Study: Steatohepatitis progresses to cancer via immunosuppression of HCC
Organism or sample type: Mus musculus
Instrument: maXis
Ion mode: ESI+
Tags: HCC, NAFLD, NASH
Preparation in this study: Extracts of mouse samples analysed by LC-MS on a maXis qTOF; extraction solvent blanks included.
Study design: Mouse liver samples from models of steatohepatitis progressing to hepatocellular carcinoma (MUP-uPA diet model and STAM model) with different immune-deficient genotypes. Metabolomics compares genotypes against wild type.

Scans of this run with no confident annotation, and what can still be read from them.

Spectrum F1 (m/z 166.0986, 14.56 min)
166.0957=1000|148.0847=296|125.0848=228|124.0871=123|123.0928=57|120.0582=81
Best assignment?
Ion formula probably C8H12N3O+. This scan alone may not settle the call.

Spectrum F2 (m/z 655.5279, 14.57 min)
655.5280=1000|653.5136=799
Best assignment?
Ion formula probably C40H72NaO5+. This scan alone may not settle the call.

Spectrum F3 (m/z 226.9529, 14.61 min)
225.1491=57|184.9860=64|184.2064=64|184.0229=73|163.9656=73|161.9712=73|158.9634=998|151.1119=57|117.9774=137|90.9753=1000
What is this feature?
Likely inorganic or metal-containing ion.

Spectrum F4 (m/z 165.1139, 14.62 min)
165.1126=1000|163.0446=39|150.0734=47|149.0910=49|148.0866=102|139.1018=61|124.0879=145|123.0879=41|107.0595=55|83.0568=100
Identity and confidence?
Ion formula probably C8H13N4+. This scan alone may not settle the call.

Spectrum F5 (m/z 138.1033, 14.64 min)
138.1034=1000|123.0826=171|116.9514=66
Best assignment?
Ion formula probably C7H12N3+. This scan alone may not settle the call.

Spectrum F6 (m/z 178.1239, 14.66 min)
178.1231=1000 <C11H16NO+ (precursor)>|162.1042=25 <C11H14O+•>|160.0642=21|155.9315=25|149.0705=52|135.9265=28|134.0743=46|119.0496=242 <C8H7O+ (loss of C3H9N)>|91.0510=62
Best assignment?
Ion formula probably C11H16NO+.

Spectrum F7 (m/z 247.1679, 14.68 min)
247.1653=312 <C12H19N6+ (precursor)>|206.1444=53|189.1160=51|188.9917=72|165.1128=58 <C8H13N4+ (loss of C4H6N2)>|148.0898=55|125.0906=109|124.0864=1000 <C6H10N3+ (loss of C6H9N3)>
Identity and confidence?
The ion is C12H19N6+. This scan alone may not settle the call.

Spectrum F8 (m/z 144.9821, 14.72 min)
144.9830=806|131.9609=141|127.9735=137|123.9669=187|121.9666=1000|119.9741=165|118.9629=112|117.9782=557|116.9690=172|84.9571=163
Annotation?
Likely inorganic or metal-containing ion.

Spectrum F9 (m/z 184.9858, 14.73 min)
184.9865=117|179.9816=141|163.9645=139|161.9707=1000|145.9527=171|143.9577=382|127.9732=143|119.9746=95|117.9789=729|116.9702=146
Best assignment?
Likely inorganic or metal-containing ion.

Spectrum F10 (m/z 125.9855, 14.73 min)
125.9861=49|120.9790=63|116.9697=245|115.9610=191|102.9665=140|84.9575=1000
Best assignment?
Likely inorganic or metal-containing ion.

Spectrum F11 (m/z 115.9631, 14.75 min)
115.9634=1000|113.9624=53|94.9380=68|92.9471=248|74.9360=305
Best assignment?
Likely inorganic or metal-containing ion.

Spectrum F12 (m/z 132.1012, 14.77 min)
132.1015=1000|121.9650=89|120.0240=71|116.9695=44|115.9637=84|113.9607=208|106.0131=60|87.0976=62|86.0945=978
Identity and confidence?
The ion is C6H14NO2+. This scan alone may not settle the call.

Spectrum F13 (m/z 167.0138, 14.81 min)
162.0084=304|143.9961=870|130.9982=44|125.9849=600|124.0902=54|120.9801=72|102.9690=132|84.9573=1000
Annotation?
Likely inorganic or metal-containing ion.

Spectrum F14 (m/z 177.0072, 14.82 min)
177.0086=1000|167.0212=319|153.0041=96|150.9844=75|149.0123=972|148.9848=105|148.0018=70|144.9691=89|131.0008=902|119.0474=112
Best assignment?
Likely metal adduct ion. This scan alone may not settle the call.

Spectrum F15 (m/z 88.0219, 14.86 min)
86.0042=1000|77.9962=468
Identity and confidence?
The ion is C3H6NS+. This scan alone may not settle the call.

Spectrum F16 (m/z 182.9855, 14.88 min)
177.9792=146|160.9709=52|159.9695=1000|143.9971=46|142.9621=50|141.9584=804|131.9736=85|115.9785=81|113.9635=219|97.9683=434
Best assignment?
Likely inorganic or metal-containing ion.

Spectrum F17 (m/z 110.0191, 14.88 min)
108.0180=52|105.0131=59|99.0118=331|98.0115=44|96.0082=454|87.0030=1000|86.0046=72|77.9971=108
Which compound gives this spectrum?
Probably not a sample metabolite as such: magnesium adduct ion, MgC2H7O2Na+.

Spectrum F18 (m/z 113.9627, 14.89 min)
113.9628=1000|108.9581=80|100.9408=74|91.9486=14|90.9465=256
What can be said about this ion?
Probably not a sample metabolite as such: iron adduct ion, FeC2H4NO+. This scan alone may not settle the call.

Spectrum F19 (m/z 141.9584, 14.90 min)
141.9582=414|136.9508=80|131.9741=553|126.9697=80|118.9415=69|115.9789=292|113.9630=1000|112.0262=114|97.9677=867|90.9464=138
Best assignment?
Likely inorganic or metal-containing ion.

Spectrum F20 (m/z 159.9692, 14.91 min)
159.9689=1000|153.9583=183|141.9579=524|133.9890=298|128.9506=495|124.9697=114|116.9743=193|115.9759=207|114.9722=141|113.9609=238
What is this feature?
Ion formula probably C4H2NO4S+. This scan alone may not settle the call.

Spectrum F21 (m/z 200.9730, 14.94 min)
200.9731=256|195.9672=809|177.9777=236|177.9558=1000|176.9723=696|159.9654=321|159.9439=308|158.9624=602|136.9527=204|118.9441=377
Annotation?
Likely inorganic or metal-containing ion.

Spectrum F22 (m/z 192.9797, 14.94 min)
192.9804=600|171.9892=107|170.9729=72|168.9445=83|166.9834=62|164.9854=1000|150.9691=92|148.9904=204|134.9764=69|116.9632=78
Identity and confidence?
Likely inorganic or metal-containing ion. This scan alone may not settle the call.

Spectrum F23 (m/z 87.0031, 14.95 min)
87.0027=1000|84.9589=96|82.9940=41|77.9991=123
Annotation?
Likely inorganic or metal-containing ion. This scan alone may not settle the call.

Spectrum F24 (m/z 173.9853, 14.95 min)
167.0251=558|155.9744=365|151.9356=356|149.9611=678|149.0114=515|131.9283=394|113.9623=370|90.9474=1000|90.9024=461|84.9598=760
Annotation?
Likely inorganic or metal-containing ion. This scan alone may not settle the call.

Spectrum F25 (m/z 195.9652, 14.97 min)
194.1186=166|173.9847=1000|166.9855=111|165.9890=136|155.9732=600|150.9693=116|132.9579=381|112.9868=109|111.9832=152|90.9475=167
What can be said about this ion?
Likely inorganic or metal-containing ion. This scan alone may not settle the call.

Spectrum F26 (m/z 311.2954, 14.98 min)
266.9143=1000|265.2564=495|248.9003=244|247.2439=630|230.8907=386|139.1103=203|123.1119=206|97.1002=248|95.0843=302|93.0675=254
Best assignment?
Ion formula probably C20H39O2+. Some main peaks are unassigned, so the spectrum may be mixed.

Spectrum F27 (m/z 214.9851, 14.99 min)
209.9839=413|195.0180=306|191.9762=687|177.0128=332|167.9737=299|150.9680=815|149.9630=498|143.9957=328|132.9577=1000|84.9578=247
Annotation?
Likely inorganic or metal-containing ion. This scan alone may not settle the call.

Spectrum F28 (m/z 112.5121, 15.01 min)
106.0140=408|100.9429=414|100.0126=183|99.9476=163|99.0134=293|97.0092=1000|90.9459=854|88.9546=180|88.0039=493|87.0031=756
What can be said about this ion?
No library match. No confident formula.

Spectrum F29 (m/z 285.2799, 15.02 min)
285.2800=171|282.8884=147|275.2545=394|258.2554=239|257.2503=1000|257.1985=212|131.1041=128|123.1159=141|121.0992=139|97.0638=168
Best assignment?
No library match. No confident formula.

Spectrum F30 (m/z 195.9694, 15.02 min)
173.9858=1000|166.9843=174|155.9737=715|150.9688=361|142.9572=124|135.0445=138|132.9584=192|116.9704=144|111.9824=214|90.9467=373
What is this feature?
Likely inorganic or metal-containing ion. This scan alone may not settle the call.

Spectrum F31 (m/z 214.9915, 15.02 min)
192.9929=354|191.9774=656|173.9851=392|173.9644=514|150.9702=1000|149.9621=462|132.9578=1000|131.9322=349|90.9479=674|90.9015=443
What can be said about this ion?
Likely inorganic or metal-containing ion. This scan alone may not settle the call.
